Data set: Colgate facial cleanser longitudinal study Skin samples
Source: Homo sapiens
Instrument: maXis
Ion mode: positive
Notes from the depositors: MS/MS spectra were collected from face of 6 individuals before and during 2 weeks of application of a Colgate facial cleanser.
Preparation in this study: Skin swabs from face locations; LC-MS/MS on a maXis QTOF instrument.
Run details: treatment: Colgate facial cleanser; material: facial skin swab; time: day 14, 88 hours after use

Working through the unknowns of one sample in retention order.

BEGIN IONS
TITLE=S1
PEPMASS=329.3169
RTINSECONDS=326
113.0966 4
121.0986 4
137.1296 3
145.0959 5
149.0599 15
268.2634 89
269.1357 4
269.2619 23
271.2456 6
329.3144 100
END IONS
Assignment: C19H41N2O2+; most likely C19H40N2O2 as [M+H]+. No structure assigned. This scan alone may not settle the call. (p = 0.89).
Peaks: 113.0966: C7H13O+; 145.0959: C6H13N2O2+; 268.2634: C17H34NO+ loss of C2H7NO; 329.3144: precursor
Chance of each structure for C19H40N2O2 [M+H]+: N,N-dimethyl-3-(tetradecanoylamino)propan-1-amine oxide, CCCCCCCCCCCCCC(=O)NCCC[N+](C)(C)[O-], p=0.42; something else, p=0.58

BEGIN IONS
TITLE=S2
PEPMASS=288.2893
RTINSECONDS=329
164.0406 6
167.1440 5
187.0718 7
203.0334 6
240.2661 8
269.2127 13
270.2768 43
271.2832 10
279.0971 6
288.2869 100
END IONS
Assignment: Ion formula probably C17H38NO2+.

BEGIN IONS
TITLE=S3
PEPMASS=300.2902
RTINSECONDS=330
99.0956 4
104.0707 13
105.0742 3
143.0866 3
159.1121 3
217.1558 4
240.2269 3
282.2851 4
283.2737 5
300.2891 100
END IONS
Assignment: C18H38NO2+; most likely C18H37NO2 as [M+H]+. No structure assigned.

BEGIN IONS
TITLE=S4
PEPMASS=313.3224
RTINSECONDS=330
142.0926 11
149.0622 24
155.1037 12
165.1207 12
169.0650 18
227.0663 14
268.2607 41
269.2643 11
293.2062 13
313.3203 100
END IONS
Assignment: Ion formula probably C19H41N2O+. This scan alone may not settle the call.

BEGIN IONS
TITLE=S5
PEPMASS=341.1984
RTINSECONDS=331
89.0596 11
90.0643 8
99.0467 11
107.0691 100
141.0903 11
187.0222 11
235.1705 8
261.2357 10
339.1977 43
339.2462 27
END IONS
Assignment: [M+H]+ of C15H32O6S; a weak lead is 2-(2-undecoxyethoxy)ethyl hydrogen sulfate, CCCCCCCCCCCOCCOCCOS(=O)(=O)O or something close to it. This scan alone may not settle the call. (p = 0.54).
Peaks: 89.0596: C4H9O2+; 107.0691: C4H11O3+; 141.0903: C8H13O2+
Chance of each structure for C15H32O6S [M+H]+: 2-(2-undecoxyethoxy)ethyl hydrogen sulfate, CCCCCCCCCCCOCCOCCOS(=O)(=O)O, p=0.54; something else, p=0.46

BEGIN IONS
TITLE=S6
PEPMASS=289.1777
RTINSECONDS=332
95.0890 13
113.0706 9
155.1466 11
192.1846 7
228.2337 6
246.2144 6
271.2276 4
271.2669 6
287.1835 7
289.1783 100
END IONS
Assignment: Ion formula probably C16H26NaO3+. Another ion of the same compound would help confirm this.

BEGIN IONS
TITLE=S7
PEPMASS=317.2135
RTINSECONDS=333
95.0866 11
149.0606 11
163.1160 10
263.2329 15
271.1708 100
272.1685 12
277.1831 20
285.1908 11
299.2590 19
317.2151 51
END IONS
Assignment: Neutral losses: C2H6O to 271.1708. Low-mass fragments fit 95.0866 C7H11+. Candidate ion formulas, none certain: C17H33O3S+, score 0.35. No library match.

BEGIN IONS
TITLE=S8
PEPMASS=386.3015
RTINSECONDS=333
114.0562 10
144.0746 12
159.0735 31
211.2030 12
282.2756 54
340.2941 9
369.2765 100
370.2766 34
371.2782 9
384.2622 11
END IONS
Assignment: Ion formula probably C20H40N3O4+.

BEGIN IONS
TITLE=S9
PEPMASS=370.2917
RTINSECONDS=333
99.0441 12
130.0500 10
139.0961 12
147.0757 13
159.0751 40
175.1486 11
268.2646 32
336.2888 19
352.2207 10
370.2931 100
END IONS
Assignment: Ion formula probably C21H40NO4+. This scan alone may not settle the call.

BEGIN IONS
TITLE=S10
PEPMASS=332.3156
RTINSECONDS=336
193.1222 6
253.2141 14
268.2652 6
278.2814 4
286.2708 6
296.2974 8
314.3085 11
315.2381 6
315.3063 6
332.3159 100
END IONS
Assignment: Ion formula probably C19H42NO3+.

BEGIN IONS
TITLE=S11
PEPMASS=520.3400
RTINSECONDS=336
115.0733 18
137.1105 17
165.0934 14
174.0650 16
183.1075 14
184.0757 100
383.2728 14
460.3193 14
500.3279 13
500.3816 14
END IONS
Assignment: Ion formula probably C26H51NO7P+.

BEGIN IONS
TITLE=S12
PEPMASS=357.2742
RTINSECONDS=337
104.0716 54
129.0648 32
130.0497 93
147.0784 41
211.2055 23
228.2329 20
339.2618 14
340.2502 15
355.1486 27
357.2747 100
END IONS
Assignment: [M+H]+ of C19H36N2O4; a weak lead is Gln-C14:0, CCCCCCCCCCCCCC(=O)NC(CCC(N)=O)C(=O)O or something close to it. (p = 0.58).
Peaks: 104.0716: C4H10NO2+; 129.0648: C5H9N2O2+; 130.0497: C5H8NO3+; 211.2055: C14H27O+; 228.2329: C14H30NO+; 339.2618: C19H35N2O3+ loss of H2O; 340.2502: C19H34NO4+ loss of NH3; 357.2747: precursor
Chance of each structure for C19H36N2O4 [M+H]+: Gln-C14:0, CCCCCCCCCCCCCC(=O)NC(CCC(N)=O)C(=O)O, p=0.58; something else, p=0.42

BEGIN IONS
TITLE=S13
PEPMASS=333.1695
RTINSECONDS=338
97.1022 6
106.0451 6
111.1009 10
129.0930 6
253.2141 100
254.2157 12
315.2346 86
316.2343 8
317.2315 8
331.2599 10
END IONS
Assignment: [M+Na]+ of C14H30O5S; a weak lead is C12-ae1s (tentative), CCCCCCCCCCCCOCCOS(=O)(=O)O or something close to it. (p = 0.56).
Peaks: 97.1022: C7H13+; 253.2141: C14H30NaO2+ loss of SO3

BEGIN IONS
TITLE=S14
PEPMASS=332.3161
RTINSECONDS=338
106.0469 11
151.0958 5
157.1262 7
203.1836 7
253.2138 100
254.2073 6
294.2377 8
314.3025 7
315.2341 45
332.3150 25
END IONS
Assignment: Ion formula probably C19H42NO3+. This scan alone may not settle the call. Much of the strong signal is not assigned to this ion.

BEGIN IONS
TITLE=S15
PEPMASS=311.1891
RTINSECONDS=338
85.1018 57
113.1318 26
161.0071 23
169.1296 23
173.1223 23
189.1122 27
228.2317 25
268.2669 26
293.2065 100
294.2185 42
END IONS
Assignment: Ion formula probably C14H31O5S+. Much of the strong signal is not assigned to this ion.

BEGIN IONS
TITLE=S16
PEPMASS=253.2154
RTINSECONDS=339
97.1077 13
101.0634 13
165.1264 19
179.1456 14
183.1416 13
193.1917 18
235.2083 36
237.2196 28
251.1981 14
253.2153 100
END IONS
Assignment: Ion formula probably C16H29O2+.

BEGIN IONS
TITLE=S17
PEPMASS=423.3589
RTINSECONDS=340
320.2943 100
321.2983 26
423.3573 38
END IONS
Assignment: [M+H]+ of C25H46N2O3; a weak lead is CCCCCC=CCC=CCCCCCCCC(=O)NCCC[N+](C)(C)CC(=O)[O-] or something close to it. (p = 0.55).
Peaks: 320.2943: C21H38NO+; 423.3573: precursor
Chance of each structure for C25H46N2O3 [M+H]+: CCCCCC=CCC=CCCCCCCCC(=O)NCCC[N+](C)(C)CC(=O)[O-], p=0.55; something else, p=0.45

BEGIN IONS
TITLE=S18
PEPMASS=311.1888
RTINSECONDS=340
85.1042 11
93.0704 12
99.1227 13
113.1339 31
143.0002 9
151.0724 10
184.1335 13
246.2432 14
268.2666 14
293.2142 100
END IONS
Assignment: Ion formula probably C14H31O5S+. Much of the strong signal is not assigned to this ion.

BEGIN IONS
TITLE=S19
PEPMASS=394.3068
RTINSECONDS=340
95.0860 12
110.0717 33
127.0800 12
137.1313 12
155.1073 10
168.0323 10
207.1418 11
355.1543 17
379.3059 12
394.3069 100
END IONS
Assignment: The ion is C22H40N3O3+. This scan alone may not settle the call.

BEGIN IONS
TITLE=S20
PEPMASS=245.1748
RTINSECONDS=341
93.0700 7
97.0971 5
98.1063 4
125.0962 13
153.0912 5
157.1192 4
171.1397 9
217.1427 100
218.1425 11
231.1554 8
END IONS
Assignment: C13H25O4+; most likely C13H24O4 as [M+H]+. No structure assigned. This scan alone may not settle the call. (p = 0.90).
Peaks: 93.0700: C7H9+; 125.0962: C8H13O+; 217.1427: C11H21O4+ loss of C2H4
Chance of each structure for C13H24O4 [M+H]+: Diethyl azelate, CCOC(=O)CCCCCCCC(=O)OCC, p=0.11; diethyl 2-hexylpropanedioate, CCCCCCC(C(=O)OCC)C(=O)OCC, p=0.05; something else, p=0.84

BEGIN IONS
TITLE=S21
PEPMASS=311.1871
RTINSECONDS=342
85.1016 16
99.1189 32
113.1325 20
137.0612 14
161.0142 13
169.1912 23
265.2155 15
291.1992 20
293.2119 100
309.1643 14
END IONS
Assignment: Low-mass fragments fit 113.1325 C8H17+, 85.1016 C6H13+. Formula: undetermined. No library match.

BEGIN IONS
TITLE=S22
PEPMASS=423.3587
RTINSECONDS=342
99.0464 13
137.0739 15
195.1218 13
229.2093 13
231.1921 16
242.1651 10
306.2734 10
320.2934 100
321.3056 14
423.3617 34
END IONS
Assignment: Ion formula probably C25H47N2O3+. This scan alone may not settle the call.

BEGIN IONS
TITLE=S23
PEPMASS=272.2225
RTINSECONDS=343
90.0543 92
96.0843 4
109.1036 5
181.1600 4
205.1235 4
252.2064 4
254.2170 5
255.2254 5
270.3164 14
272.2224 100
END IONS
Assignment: C15H30NO3+; most likely C15H29NO3 as [M+H]+. No structure assigned. This scan alone may not settle the call. (p = 0.85).
Peaks: 90.0543: C3H8NO2+; 272.2224: precursor

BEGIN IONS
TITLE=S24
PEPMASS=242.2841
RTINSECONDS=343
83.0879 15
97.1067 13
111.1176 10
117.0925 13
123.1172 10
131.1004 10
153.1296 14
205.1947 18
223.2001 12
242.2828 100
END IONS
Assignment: Ion formula probably C16H36N+.

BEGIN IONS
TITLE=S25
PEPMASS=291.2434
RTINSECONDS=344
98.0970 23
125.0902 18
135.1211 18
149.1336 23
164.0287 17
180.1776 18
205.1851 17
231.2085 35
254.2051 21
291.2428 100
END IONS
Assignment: The ion is C18H31N2O+. This scan alone may not settle the call.

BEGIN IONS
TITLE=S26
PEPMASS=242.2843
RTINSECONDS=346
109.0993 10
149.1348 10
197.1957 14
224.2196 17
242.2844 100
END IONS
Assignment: Ion formula probably C16H36N+.

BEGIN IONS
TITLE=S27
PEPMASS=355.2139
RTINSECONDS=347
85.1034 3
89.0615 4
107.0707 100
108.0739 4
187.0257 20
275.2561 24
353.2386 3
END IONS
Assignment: Likely 2-(2-dodecoxyethoxy)ethyl hydrogen sulfate, CCCCCCCCCCCCOCCOCCOS(=O)(=O)O or a close isomer (C16H34O6S, [M+H]+). (p = 0.75).
Peaks: 107.0707: C4H11O3+; 187.0257: C4H11O6S+; 275.2561: C16H35O3+ loss of SO3
Chance of each structure for C16H34O6S [M+H]+: 2-(2-dodecoxyethoxy)ethyl hydrogen sulfate, CCCCCCCCCCCCOCCOCCOS(=O)(=O)O, p=0.75; something else, p=0.25

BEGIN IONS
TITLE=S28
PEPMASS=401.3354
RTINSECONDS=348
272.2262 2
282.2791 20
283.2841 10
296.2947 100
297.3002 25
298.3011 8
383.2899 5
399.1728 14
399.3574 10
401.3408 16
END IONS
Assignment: Ion formula probably C22H45N2O4+. This scan alone may not settle the call. (p = 0.83).
Peaks: 282.2791: C18H36NO+; 296.2947: C19H38NO+; 401.3408: precursor
Chance of each structure for C22H44N2O4 [M+H]+: CCCCCCCCCCCCCCCC(=O)NCCN(CCO)CC(=O)O, p=0.31; something else, p=0.69

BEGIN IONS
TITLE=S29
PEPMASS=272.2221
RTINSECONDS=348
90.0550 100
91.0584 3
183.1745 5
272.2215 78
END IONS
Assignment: [M+H]+ of C15H29NO3; a weak lead is N-Dodecanoyl-N-methylglycine, CCCCCCCCCCCC(=O)N(C)CC(=O)O or something close to it. (p = 0.67).
Peaks: 90.0550: C3H8NO2+; 183.1745: C12H23O+ loss of C3H7NO2; 272.2215: precursor
Chance of each structure for C15H29NO3 [M+H]+: N-Dodecanoyl-N-methylglycine, CCCCCCCCCCCC(=O)N(C)CC(=O)O, p=0.67; 2-(dodecanoylamino)propanoic acid, CCCCCCCCCCCC(=O)NC(C)C(=O)O, p=0.06; something else, p=0.27

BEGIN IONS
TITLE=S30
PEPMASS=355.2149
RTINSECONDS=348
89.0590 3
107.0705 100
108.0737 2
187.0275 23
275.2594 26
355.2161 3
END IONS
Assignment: Likely 2-(2-dodecoxyethoxy)ethyl hydrogen sulfate, CCCCCCCCCCCCOCCOCCOS(=O)(=O)O or a close isomer (C16H34O6S, [M+H]+). (p = 0.76).
Peaks: 107.0705: C4H11O3+; 187.0275: C4H11O6S+; 275.2594: C16H35O3+ loss of SO3; 355.2161: precursor
Chance of each structure for C16H34O6S [M+H]+: 2-(2-dodecoxyethoxy)ethyl hydrogen sulfate, CCCCCCCCCCCCOCCOCCOS(=O)(=O)O, p=0.76; something else, p=0.24

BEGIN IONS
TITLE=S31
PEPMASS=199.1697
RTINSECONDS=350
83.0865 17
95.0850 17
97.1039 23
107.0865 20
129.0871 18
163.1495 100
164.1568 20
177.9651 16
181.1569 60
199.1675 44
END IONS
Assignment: The ion is C12H23O2+. This scan alone may not settle the call.

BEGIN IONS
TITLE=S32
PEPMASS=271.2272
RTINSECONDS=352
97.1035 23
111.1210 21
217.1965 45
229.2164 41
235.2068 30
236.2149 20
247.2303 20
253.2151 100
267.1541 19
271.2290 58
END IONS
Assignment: Neutral losses: 2 H2O to 235.2068, C2H2O to 229.2164, 3 H2O to 217.1965. Formula: undetermined. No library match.

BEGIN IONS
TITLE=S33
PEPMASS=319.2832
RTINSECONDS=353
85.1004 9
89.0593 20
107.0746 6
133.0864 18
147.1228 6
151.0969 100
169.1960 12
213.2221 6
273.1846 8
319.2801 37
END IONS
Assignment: C18H39O4+; most likely C18H38O4 as [M+H]+. No structure assigned. (p = 0.94).
Peaks: 85.1004: C6H13+; 151.0969: C6H15O4+; 169.1960: C12H25+; 213.2221: C14H29O+; 319.2801: precursor
Chance of each structure for C18H38O4 [M+H]+: Triethylene Glycol Monododecyl Ether, CCCCCCCCCCCCOCCOCCOCCO, p=0.30; something else, p=0.70

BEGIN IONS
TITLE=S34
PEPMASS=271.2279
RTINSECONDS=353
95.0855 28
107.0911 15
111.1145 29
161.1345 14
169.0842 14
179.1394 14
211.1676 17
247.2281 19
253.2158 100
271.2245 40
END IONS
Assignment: C16H31O3+; most likely C16H30O3 as [M+H]+. No structure assigned. This scan alone may not settle the call. (p = 0.77).
Peaks: 95.0855: C7H11+; 211.1676: C13H23O2+ loss of C3H8O; 253.2158: C16H29O2+ loss of H2O; 271.2245: precursor
Chance of each structure for C16H30O3 [M+H]+: 8-Oxohexadecanoic acid, CCCCCCCCC(=O)CCCCCCC(=O)O, p=0.15; 10-keto palmitic acid, CCCCCCC(=O)CCCCCCCCC(=O)O, p=0.13; something else, p=0.72
